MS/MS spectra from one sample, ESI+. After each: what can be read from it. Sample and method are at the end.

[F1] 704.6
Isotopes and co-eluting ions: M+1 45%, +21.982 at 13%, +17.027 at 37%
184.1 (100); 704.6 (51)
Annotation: Best ion formula, uncertain: C39H79NO7P+. This scan alone may not settle the call. RT 0.9 min.

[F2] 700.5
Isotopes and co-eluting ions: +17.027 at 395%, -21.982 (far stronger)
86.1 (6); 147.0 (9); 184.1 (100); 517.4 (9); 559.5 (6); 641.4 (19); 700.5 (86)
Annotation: Composition C37H76NNaO7P+; not identified further. This scan alone may not settle the call. RT 1.8 min.

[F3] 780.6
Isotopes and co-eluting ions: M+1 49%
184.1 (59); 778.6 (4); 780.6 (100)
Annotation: Best ion formula, uncertain: C45H83NO7P+. This scan alone may not settle the call. RT 0.8 min.

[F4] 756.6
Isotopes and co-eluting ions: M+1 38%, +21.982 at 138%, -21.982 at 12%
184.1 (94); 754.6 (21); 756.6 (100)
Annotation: Best ion formula, uncertain: C43H83NO7P+. This scan alone may not settle the call. RT 0.8 min.

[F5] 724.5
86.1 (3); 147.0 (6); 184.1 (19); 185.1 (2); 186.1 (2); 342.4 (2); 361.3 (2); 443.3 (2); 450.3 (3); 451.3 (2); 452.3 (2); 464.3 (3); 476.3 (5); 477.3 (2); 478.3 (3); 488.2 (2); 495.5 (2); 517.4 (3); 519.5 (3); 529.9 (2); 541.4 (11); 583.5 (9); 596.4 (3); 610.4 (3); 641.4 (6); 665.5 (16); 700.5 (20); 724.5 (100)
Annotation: Best ion formula, uncertain: C39H76NNaO7P+. (p = 0.57). RT 1.9 min.

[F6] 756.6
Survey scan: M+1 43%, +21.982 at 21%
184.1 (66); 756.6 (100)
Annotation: Best ion formula, uncertain: C43H83NO7P+. This scan alone may not settle the call. RT 0.9 min.

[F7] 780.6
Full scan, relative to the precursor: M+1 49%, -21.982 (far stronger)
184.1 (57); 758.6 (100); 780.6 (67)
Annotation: Best ion formula, uncertain: C45H83NO7P+. This scan alone may not settle the call. RT 0.9 min.

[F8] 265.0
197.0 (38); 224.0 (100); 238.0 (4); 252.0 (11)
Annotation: Likely inorganic or metal-containing ion. (p = 0.80). RT 0.5 min.

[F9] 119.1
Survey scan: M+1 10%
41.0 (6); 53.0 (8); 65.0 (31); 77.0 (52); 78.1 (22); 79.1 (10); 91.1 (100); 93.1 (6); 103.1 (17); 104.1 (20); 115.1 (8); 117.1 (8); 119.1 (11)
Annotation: C6H15S+; most likely C6H14S as [M+H]+. No structure assigned. RT 0.6 min.

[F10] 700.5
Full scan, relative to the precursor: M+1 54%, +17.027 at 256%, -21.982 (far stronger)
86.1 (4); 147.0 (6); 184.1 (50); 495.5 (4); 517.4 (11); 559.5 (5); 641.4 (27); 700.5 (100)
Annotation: Composition C37H76NNaO7P+; not identified further. This scan alone may not settle the call. RT 1.9 min.

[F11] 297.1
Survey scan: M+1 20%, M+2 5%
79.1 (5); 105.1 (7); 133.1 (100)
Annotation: Best ion formula, uncertain: C19H21O3+. The call may need more than this one scan. RT 0.7 min.

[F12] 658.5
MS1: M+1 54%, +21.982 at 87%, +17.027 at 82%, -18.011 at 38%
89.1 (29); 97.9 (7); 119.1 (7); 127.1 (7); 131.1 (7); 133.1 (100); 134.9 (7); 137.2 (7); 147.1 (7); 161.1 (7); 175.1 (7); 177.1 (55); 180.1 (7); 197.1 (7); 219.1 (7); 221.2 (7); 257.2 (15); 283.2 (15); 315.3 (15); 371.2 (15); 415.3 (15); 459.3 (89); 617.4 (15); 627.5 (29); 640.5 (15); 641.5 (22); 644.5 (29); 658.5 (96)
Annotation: Best ion formula, uncertain: C41H72NO5+. The call may need more than this one scan. RT 0.7 min.

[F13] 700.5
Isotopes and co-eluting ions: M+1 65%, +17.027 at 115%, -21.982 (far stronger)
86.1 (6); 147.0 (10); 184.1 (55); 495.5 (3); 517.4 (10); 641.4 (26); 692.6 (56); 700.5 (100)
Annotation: Composition C37H76NNaO7P+; not identified further. This scan alone may not settle the call. RT 1.9 min.

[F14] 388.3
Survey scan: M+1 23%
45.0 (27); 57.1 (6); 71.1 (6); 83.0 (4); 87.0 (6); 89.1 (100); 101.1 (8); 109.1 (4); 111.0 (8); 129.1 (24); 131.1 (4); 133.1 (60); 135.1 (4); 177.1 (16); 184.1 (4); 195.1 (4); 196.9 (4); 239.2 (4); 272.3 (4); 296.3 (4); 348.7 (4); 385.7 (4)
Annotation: Best ion formula, uncertain: C20H38NO6+. This ion alone may not settle the call. (p = 0.67). RT 1.3 min.

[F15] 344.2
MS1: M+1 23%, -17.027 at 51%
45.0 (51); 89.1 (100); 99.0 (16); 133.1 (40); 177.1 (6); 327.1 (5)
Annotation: Best ion formula, uncertain: C18H34NO5+. The call may need more than this one scan. RT 1.2 min.

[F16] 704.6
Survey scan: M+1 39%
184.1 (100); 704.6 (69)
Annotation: Best ion formula, uncertain: C39H79NO7P+. This scan alone may not settle the call. RT 1.1 min.

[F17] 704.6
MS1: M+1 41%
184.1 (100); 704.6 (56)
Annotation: Best ion formula, uncertain: C39H79NO7P+. This scan alone may not settle the call. RT 1.0 min.

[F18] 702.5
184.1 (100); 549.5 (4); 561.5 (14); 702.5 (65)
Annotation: Best ion formula, uncertain: C39H77NO7P+. This scan alone may not settle the call. RT 1.1 min.

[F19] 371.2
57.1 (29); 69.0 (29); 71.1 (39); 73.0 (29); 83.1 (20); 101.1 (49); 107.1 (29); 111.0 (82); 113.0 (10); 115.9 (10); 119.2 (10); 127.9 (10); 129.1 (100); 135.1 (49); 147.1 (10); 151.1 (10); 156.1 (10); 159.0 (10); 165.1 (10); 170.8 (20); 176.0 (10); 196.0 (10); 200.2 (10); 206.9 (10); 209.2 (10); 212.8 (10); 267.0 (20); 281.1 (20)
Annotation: Best ion formula, uncertain: C20H35O6+. (p = 0.81). RT 1.3 min.

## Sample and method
Source: Homo sapiens
Mass spectrometer: ABI Sciex 6600 TripleTOF
Preparation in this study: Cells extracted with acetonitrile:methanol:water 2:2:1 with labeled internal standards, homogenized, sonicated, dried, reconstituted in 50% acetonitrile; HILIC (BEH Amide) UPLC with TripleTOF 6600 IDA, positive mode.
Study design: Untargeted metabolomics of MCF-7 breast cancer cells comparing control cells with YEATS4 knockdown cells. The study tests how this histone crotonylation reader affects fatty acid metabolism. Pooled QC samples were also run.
Sample metadata: genotype: YEATS6 knockdown; material: breast cancer cells; strain: MCF-7; chromatography: Reversed phase; ACQUITY UPLC BEH Amide (100 x 2.1mm,1.7um)
Dataset: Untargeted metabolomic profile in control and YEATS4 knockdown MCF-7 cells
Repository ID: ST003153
